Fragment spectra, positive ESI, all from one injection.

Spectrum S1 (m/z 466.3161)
- 412.2844 (100) <C26H38NO3+ (3 H2O lost)>
- 337.2516 (75)
- 319.2424 (37) <C24H31+>
- 209.1329 (35) <C16H17+>
- 227.1434 (32) <C16H19O+>
- 213.1633 (26) <C16H21+>
- 199.1470 (25)
- 413.2870 (23)
- 227.1799 (22) <C17H23+>
- 158.0818 (21) <C7H12NO3+ from *C(C)CCC(=O)NCC(=O)O>
Annotation: [M+H]+ of C26H43NO6, probably glycocholic acid, CC(CCC(=O)NCC(=O)O)C1CCC2C3C(O)CC4CC(O)CCC4(C)C3CC(O)C12C. Class: Steroids and steroid derivatives. Confidence 0.88. It comes off at 4.5 min.
Possible structures for C26H43NO6 [M+H]+ (probability): glycocholic acid, CC(CCC(=O)NCC(=O)O)C1CCC2C3C(O)CC4CC(O)CCC4(C)C3CC(O)C12C, p=0.88; none of these, p=0.12

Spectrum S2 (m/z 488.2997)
- 488.2977 (100) <C26H43NNaO6+ (precursor)>
- 413.2652 (10) <C24H38NaO4+ (C2H5NO2 lost)>
- 470.2915 (6)
- 431.2763 (3) <C24H40NaO5+ (C2H3NO lost)>
- 471.2924 (3)
- 174.0497 (2)
Annotation: Tentatively glycocholic acid, CC(CCC(=O)NCC(=O)O)C1CCC2C3C(O)CC4CC(O)CCC4(C)C3CC(O)C12C or a related isomer (C26H43NO6, [M+Na]+). Class: Steroids and steroid derivatives. This scan alone may not settle the call. Confidence 0.69. It comes off at 4.5 min.
Possible structures for C26H43NO6 [M+Na]+ (probability): glycocholic acid, CC(CCC(=O)NCC(=O)O)C1CCC2C3C(O)CC4CC(O)CCC4(C)C3CC(O)C12C, p=0.31; CC(CCC(=O)NCC(=O)O)C1CCC2C3CC(O)C4CC(O)CCC4(C)C3CC(O)C12C, p=0.09; CC(CCC(=O)NCC(=O)O)C1CCC2C3(O)CCC4CC(O)CCC4(C)C3CC(O)C12C, p=0.04; none of these, p=0.56

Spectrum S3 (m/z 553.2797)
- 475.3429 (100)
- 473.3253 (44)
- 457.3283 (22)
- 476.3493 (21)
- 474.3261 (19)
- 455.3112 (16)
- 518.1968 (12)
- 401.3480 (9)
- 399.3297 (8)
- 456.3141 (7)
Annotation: C27H46NaO8S+; most likely C27H46O8S as [M+Na]+. No structure assigned. Much of the strong signal is not assigned to this ion. It comes off at 4.7 min.

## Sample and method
Acquired on: maXis
Method: positive ESI, C18, maXis qTOF
Run type: blank
Title: BileAcid - AnimalExtracts 88 positive
Accession: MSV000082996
